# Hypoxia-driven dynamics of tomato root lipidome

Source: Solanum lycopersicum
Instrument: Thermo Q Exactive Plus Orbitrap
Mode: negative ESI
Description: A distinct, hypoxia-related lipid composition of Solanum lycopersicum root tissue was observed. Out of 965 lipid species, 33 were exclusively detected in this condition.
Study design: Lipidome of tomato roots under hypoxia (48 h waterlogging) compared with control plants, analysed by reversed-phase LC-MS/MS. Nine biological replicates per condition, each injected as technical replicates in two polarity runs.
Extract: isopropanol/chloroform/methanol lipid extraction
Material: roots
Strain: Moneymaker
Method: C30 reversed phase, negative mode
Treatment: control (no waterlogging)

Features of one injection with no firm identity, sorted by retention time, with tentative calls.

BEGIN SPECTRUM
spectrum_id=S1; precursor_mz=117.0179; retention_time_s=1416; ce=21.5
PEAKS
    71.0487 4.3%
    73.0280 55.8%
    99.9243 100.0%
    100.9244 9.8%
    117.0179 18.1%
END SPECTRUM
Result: Reads as inorganic or metal-containing ion. The spectrum may be mixed.

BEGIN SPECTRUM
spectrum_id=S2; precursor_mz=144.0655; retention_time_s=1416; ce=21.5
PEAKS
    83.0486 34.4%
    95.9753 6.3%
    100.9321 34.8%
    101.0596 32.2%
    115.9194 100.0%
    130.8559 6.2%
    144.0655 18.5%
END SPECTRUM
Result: Reads as inorganic or metal-containing ion.

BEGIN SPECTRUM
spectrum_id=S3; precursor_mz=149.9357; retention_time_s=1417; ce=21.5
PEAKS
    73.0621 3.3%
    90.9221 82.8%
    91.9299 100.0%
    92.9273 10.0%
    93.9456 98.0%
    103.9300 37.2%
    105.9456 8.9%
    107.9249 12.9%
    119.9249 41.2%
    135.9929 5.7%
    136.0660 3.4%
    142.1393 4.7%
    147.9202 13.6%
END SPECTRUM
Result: Reads as inorganic or metal-containing ion.

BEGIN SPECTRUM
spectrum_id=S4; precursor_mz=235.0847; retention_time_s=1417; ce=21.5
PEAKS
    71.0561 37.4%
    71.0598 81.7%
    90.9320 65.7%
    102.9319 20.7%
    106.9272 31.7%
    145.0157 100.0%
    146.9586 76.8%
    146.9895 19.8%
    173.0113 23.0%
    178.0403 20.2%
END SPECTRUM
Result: Reads as inorganic or metal-containing ion. This scan alone may not settle the call.

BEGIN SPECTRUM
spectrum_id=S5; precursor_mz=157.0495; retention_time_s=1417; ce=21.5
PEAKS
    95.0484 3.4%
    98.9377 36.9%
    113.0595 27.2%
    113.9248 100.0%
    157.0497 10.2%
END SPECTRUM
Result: Reads as inorganic or metal-containing ion. This scan alone may not settle the call. The spectrum may be mixed.

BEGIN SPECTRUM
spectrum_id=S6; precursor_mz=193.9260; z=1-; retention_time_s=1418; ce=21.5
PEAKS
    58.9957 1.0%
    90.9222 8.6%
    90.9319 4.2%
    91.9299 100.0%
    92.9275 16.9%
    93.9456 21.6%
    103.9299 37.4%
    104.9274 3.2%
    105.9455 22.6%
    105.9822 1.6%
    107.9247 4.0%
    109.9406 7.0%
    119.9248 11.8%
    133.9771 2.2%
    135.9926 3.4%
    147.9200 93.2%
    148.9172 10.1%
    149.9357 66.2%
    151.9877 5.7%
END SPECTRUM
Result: Reads as inorganic or metal-containing ion.

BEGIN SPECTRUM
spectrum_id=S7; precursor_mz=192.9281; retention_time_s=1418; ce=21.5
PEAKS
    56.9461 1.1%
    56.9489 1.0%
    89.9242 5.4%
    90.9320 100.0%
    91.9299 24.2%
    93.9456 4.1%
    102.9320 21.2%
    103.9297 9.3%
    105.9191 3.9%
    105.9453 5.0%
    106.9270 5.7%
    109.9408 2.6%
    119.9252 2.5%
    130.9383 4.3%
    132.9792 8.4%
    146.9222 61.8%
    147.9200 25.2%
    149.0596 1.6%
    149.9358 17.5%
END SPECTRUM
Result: Reads as inorganic or metal-containing ion.

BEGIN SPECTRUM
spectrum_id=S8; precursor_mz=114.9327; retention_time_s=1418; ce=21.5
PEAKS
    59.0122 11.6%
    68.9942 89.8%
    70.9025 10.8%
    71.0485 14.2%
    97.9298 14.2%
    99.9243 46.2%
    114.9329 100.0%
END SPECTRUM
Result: Reads as inorganic or metal-containing ion. This scan alone may not settle the call. The spectrum may be mixed.
